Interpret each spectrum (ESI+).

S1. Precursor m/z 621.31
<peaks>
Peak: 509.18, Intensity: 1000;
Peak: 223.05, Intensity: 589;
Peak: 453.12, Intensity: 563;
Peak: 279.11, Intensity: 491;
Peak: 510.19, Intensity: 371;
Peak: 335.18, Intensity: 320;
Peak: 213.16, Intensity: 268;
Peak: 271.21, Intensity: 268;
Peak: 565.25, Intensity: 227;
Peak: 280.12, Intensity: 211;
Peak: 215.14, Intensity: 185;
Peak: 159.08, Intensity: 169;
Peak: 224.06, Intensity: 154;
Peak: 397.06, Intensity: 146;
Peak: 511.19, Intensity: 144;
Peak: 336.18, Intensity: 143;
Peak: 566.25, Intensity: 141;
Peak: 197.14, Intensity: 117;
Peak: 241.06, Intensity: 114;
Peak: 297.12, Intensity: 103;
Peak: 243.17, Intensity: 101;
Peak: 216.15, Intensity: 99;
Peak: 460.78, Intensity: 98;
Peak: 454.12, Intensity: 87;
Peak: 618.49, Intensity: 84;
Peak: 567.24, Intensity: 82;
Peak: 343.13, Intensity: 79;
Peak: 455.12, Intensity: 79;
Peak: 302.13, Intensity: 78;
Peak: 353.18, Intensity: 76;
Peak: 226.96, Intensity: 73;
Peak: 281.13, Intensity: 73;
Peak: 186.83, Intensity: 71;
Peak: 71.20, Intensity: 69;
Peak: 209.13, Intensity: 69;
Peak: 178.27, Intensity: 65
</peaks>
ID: Ion C33H51O7P2+, likely [M+H]+ of C33H50O7P2; structure open. This scan alone may not settle the call. (p = 0.78). Elutes at 9.0 min.
Possible structures for C33H50O7P2 [M+H]+ (probability): CC(C)(C)c1ccc(OP2OCC3(CO2)COP(=O)(Oc2ccc(C(C)(C)C)cc2C(C)(C)C)OC3)c(C(C)(C)C)c1: 0.26; CC(C)(C)c1ccc(OP2(=O)OCC3(CO2)COP(=O)(c2ccc(C(C)(C)C)cc2C(C)(C)C)OC3)c(C(C)(C)C)c1 (in silico): 0.03; not listed: 0.71

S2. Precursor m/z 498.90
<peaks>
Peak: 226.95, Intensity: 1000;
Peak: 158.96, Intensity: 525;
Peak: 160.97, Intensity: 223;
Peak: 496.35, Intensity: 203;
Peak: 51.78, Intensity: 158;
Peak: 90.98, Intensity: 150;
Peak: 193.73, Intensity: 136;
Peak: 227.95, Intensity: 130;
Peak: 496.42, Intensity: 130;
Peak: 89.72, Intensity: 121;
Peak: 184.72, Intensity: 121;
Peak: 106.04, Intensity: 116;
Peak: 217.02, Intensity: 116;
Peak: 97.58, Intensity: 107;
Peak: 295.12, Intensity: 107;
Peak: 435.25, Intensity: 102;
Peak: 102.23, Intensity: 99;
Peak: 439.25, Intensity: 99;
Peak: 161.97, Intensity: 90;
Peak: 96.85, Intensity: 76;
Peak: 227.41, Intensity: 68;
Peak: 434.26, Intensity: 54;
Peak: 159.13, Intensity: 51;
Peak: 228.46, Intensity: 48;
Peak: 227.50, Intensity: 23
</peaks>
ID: Reads as inorganic or metal-containing ion. This scan alone may not settle the call. (p = 0.68). Elutes at 11.2 min.

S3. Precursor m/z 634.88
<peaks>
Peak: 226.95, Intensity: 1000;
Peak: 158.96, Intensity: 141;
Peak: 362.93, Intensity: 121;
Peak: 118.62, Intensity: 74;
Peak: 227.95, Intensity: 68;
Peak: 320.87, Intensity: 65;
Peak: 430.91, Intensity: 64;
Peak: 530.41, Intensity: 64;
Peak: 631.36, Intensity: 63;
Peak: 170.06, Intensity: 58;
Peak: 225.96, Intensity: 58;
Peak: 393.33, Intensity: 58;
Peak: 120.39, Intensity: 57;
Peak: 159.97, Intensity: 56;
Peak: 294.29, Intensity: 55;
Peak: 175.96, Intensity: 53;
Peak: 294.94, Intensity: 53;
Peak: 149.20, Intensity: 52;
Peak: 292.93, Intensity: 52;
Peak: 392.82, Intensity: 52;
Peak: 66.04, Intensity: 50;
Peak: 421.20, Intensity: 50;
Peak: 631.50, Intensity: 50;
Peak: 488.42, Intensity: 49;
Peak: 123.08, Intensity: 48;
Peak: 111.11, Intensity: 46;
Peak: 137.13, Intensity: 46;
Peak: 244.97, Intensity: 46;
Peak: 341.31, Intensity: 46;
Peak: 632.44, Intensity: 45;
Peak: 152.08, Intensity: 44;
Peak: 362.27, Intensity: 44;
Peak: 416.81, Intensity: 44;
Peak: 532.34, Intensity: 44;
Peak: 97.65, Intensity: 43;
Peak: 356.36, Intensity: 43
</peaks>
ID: Reads as inorganic or metal-containing ion. This scan alone may not settle the call. (p = 0.78). Elutes at 11.4 min.

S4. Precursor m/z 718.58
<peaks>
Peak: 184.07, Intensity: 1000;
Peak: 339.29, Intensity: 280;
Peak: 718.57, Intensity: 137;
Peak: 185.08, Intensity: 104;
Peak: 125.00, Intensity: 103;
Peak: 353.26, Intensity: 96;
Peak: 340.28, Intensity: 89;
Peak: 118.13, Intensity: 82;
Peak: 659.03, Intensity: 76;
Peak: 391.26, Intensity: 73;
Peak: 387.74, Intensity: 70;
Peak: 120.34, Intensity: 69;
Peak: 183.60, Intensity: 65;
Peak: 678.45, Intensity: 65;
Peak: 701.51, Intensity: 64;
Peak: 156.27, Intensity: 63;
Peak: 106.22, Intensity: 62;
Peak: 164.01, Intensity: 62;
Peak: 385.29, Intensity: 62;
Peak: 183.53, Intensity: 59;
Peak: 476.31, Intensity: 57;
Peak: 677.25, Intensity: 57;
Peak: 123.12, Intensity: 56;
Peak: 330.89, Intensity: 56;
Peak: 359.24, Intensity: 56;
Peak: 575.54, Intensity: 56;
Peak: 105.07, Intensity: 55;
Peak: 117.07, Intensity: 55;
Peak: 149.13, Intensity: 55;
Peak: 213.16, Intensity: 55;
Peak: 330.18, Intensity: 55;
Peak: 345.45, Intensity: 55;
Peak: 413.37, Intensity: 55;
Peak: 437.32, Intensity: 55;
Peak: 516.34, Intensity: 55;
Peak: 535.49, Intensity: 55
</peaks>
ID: Probably PC O-32:1, C40H80NO7P, as [M+H]+. This scan alone may not settle the call. (p = 0.70). Elutes at 7.5 min.

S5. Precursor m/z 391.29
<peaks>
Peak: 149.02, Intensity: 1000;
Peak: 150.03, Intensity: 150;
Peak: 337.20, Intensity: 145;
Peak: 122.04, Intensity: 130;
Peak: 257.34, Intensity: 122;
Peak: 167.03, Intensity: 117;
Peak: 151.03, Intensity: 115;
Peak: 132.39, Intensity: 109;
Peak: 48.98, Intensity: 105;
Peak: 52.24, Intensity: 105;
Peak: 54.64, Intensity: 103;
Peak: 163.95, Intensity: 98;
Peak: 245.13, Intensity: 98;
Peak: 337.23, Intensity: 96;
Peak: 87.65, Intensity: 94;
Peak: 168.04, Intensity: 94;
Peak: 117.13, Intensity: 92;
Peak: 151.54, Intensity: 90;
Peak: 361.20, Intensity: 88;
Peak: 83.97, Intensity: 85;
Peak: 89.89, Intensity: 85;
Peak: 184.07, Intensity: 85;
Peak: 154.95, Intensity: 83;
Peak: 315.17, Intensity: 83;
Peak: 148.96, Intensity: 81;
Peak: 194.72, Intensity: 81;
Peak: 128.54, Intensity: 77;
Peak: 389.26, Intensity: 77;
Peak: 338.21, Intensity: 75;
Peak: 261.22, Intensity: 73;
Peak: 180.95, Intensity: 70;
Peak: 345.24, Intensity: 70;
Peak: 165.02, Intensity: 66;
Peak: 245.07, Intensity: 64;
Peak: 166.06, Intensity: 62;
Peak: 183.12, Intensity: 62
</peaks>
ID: Tentative composition C24H39O4+. Likely class: Benzene and substituted derivatives. This scan alone may not settle the call. (p = 0.82). Elutes at 8.9 min.

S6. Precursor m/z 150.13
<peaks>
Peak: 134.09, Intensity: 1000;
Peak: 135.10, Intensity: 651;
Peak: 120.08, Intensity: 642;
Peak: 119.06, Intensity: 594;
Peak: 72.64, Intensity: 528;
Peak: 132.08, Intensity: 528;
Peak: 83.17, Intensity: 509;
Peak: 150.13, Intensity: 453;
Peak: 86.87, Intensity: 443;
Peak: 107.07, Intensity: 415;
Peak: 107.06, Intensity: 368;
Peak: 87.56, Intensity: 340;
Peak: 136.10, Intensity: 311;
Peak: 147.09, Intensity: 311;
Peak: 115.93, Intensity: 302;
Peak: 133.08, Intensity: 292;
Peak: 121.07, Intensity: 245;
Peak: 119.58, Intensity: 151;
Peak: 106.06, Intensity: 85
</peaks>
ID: Tentative composition C10H16N+. This scan alone may not settle the call. Elutes at 10.8 min.

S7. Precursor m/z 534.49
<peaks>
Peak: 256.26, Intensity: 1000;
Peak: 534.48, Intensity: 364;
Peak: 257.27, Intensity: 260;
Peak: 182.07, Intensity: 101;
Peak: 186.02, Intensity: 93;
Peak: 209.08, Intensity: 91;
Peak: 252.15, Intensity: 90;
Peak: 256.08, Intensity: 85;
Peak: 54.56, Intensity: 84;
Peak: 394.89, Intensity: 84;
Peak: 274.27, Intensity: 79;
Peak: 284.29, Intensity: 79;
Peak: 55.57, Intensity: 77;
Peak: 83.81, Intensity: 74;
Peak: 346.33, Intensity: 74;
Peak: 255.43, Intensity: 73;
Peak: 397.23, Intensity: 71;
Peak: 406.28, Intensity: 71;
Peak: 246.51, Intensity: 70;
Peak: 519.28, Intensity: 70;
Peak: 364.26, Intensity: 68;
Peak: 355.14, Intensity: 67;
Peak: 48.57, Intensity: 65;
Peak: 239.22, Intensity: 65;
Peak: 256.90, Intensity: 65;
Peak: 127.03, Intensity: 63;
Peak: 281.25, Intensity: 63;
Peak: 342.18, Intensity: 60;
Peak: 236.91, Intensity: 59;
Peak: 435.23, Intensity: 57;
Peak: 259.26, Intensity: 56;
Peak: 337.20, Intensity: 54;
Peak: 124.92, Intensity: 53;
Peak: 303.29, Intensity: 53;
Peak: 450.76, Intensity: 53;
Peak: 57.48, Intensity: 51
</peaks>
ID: Composition C32H65NNaO3+; not identified further. Another ion of the same compound would help confirm this. (p = 0.97). Elutes at 8.6 min.

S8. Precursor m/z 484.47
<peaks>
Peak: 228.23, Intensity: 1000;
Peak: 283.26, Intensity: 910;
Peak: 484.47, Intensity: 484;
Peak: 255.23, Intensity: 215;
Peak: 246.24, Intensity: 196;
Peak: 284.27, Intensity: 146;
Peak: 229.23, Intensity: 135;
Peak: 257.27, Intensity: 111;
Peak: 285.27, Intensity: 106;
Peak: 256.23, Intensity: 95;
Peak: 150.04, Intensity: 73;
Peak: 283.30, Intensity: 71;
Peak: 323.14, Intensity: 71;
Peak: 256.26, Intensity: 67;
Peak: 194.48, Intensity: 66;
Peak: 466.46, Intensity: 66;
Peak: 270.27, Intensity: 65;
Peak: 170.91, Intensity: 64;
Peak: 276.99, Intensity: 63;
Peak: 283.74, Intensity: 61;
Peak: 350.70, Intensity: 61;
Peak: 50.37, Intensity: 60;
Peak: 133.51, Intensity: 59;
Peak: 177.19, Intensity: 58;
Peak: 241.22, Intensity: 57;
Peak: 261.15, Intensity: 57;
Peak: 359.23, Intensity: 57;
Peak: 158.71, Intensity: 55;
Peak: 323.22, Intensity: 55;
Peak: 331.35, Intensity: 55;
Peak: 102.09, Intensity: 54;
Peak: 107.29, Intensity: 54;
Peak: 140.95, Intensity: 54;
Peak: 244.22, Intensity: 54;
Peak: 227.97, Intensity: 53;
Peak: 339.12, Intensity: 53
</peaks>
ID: Tentative composition C30H62NO3+. This scan alone may not settle the call. (p = 0.63). Elutes at 8.1 min.

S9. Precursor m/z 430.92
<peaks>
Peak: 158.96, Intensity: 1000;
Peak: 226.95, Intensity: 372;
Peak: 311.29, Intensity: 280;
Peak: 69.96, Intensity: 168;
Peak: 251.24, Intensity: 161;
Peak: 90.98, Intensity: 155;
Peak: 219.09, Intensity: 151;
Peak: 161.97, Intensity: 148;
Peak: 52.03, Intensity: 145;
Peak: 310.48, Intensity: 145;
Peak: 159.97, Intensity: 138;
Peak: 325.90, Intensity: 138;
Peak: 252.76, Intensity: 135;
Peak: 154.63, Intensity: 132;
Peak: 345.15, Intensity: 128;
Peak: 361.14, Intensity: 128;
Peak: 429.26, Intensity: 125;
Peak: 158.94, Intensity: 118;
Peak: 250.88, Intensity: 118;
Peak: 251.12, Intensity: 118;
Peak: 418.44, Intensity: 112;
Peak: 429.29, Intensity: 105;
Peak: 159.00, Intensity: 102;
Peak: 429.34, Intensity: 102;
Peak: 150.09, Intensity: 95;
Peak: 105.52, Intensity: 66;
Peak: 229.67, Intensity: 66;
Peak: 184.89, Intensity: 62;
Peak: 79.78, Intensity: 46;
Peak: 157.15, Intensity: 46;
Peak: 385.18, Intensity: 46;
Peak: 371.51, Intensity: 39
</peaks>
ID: Reads as inorganic or metal-containing ion. This scan alone may not settle the call. (p = 0.69). Elutes at 11.0 min.

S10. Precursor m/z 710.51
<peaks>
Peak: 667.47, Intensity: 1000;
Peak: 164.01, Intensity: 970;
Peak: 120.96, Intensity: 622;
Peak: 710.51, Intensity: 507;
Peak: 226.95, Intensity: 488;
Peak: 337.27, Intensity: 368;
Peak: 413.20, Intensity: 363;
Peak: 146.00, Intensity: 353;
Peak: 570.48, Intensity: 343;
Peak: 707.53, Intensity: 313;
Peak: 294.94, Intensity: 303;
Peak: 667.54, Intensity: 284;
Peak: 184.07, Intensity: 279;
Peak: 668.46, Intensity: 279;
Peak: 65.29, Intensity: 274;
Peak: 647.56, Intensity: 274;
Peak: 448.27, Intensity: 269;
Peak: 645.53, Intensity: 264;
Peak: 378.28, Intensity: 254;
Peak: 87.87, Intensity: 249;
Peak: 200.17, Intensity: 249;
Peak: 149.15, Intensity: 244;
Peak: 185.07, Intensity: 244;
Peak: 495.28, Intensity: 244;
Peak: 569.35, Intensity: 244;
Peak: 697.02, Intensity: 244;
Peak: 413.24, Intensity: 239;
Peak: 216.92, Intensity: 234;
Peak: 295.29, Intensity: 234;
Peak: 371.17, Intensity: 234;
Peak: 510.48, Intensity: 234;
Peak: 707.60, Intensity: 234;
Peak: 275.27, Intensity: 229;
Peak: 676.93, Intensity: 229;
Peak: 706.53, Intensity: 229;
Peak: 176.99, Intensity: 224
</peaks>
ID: Tentative composition C38H74NNaO7P+. Another ion of the same compound would help confirm this. Elutes at 11.1 min.

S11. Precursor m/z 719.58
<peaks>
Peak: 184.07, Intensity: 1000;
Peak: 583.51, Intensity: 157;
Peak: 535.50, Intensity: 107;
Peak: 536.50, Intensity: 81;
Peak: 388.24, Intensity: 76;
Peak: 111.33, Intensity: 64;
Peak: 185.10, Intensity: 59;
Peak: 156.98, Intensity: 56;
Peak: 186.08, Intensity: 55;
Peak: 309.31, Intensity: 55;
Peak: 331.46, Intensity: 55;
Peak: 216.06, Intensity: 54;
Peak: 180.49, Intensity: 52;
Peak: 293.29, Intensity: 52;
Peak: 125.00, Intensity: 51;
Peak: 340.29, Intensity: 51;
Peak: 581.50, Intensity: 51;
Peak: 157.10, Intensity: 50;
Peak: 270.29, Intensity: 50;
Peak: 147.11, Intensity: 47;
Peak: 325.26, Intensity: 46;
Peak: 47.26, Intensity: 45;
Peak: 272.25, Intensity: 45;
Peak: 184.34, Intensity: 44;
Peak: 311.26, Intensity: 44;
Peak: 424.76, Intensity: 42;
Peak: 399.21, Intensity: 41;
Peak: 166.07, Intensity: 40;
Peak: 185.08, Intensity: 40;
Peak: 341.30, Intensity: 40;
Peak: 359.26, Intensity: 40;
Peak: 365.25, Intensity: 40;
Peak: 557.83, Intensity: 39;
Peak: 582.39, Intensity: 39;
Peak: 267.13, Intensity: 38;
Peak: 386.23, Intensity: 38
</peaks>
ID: Tentatively the lipid PC O-32:1 (C40H80NO7P, [M+H]+). What was isolated is the M+1 isotope of that ion. (p = 0.60). Elutes at 7.3 min.

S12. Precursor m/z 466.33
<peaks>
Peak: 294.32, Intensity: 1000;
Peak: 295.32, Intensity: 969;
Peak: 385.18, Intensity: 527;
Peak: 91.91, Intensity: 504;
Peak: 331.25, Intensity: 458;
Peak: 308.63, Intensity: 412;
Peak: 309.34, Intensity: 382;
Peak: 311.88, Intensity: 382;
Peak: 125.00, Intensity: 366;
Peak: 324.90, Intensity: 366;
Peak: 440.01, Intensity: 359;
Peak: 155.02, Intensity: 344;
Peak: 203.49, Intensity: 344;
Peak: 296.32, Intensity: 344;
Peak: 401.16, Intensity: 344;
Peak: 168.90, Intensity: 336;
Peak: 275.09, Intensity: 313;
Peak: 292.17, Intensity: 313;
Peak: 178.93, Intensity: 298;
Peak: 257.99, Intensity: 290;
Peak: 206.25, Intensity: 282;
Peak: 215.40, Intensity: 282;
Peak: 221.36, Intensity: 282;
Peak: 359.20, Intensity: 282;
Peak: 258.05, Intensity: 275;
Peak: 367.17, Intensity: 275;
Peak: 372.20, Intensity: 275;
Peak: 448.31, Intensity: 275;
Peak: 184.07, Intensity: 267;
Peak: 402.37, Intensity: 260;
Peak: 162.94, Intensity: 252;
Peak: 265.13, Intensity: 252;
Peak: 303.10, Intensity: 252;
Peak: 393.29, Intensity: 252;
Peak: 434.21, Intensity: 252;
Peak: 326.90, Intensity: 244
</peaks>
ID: Tentative composition C23H49NO6P+. This scan alone may not settle the call. Elutes at 7.0 min.

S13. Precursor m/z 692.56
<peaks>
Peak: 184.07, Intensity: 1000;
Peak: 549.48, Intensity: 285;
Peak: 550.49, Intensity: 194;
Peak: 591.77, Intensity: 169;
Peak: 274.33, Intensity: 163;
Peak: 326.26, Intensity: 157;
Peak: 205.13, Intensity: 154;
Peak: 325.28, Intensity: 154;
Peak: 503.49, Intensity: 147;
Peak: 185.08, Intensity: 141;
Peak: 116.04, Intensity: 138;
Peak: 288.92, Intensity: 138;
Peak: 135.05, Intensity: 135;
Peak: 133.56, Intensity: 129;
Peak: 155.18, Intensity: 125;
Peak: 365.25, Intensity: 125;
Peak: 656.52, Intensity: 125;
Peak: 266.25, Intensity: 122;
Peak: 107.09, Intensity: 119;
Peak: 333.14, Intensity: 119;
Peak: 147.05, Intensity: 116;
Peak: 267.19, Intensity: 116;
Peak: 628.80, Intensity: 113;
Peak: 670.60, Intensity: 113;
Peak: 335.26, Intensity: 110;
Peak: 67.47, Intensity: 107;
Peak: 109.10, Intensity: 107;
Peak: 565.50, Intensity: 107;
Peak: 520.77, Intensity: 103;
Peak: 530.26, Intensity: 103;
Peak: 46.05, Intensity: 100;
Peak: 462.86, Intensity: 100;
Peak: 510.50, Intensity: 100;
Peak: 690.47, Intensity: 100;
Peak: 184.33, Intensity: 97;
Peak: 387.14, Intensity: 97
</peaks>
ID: Tentative composition C38H79NO7P+. This scan alone may not settle the call. Elutes at 7.1 min.

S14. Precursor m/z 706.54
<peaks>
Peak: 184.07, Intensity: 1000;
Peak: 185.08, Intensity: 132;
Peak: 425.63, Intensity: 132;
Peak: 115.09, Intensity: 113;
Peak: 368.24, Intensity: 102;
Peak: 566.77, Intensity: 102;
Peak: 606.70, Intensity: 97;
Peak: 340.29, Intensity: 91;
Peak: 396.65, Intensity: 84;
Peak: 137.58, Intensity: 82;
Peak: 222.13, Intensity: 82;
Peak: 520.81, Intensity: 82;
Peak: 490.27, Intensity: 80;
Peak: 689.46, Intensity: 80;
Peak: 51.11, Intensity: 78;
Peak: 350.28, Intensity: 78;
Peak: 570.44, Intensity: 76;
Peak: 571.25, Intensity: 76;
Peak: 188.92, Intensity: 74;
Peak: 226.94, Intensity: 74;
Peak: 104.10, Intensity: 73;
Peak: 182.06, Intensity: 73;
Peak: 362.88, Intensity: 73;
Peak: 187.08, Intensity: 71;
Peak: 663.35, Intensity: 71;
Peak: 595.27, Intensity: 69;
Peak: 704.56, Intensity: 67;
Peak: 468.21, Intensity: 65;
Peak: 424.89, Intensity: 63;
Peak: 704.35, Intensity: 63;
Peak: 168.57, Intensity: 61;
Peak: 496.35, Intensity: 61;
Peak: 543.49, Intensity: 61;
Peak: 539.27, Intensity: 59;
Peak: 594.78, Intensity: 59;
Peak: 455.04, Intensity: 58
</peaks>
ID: Tentatively the lipid PC 30:0 (C38H76NO8P, [M+H]+). This scan alone may not settle the call. (p = 0.68). Elutes at 7.0 min.

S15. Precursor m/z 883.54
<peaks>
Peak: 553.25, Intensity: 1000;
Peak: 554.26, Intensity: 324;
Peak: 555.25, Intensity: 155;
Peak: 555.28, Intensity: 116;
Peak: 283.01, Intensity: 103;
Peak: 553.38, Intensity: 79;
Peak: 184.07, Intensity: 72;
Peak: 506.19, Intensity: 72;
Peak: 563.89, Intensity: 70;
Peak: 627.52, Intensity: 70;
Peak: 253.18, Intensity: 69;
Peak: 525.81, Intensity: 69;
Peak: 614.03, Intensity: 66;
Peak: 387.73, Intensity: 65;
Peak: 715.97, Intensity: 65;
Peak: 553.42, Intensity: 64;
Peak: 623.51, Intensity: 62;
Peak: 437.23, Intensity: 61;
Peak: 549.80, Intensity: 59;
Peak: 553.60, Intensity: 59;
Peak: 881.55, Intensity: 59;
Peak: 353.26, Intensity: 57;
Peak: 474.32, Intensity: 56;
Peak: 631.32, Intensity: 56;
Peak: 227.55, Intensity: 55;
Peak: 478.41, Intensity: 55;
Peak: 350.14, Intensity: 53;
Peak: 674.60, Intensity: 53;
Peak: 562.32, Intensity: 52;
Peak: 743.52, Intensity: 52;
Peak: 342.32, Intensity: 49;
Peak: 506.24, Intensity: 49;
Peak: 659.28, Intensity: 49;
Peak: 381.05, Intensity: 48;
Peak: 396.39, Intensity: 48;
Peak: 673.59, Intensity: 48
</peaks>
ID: Tentative composition C55H71N4O6+. The call may need more than this one scan. (p = 0.71). Elutes at 7.6 min.
Possible structures for C55H70N4O6 [M+H]+ (probability): pheophytin b, C=CC1=C(C)C2=CC3=NC(=C4C5=NC(=CC6=NC(=CC1=N2)C(C=O)=C6CC)C(C)=C5C(=O)C4C(=O)OC)C(CCC(=O)OCC=C(C)CCCC(C)CCCC(C)CCCC(C)C)C3C: 0.20; not listed: 0.80

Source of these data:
Organism listed for the study: Bryozoan and Tunicates
MS platform: maXis
Study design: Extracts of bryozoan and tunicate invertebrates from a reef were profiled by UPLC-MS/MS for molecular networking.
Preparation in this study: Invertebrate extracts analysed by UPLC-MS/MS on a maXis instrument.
Material: invertebrate extract (bryozoan or tunicate)
Method: UPLC-MS/MS, maXis
Project: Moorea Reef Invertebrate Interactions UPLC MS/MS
Keywords: SILAC, Yeast
MassIVE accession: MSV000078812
